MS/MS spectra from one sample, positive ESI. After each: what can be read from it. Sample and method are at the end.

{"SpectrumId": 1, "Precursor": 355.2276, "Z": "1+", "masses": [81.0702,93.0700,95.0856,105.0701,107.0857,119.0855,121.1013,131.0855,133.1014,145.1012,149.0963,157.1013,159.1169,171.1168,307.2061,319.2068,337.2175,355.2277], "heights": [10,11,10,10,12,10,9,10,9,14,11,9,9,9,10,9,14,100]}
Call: Neutral losses: H2O to 337.2175, 2 H2O to 319.2068. Peaks explained: 149.0963 C10H13O+, 119.0855 C9H11+, 107.0857 C8H11+, 95.0856 C7H11+, 93.0700 C7H9+, 81.0702 C6H9+. [M+H-H2O]+ of C23H32O4, probably Prorenoate, CC12CCC(=O)C=C1C1CC1C1C2CCC2(C)C1CCC2(O)CCC(=O)O. Observed at 3.3 min.
Candidates, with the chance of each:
- Prorenoate, CC12CCC(=O)C=C1C1CC1C1C2CCC2(C)C1CCC2(O)CCC(=O)O as [M+H-H2O]+: 80%
- Prorenone, CC12CCC(=O)C=C1C1CC1C1C2CCC2(C)C1CCC21CCC(=O)O1 as [M+H]+: 4%
- not listed: 16%

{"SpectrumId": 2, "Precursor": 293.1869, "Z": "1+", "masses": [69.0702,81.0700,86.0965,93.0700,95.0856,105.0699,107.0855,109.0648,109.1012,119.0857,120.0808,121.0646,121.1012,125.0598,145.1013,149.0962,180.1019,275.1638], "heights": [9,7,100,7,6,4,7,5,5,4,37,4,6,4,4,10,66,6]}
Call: Peaks explained: 180.1019 C10H14NO2+, 149.0962 C10H13O+, 120.0808 C8H10N+, 86.0965 C5H12N+. [M+H]+ of C16H24N2O3; a weak lead is COC(=O)C(Cc1ccccc1)NC(=O)C(N)CC(C)C or something close to it. Likely class: Carboxylic acids and derivatives. Observed at 3.3 min.
Candidates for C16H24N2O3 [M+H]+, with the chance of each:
- COC(=O)C(Cc1ccccc1)NC(=O)C(N)CC(C)C: 65%
- not listed: 35%

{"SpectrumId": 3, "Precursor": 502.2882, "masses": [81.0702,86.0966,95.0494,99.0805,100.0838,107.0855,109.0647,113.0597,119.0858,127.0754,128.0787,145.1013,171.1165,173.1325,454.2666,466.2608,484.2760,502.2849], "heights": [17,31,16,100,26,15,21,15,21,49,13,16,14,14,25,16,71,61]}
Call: Small ions: 127.0754 C7H11O2+, 119.0858 C9H11+, 109.0647 C7H9O+, 99.0805 C6H11O+, 86.0966 C5H12N+. Possible markers: 86.0966 (leucine or isoleucine immonium). Observed at 3.4 min.

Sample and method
Source given for the study: environmental samples
Instrument: Q Exactive
Preparation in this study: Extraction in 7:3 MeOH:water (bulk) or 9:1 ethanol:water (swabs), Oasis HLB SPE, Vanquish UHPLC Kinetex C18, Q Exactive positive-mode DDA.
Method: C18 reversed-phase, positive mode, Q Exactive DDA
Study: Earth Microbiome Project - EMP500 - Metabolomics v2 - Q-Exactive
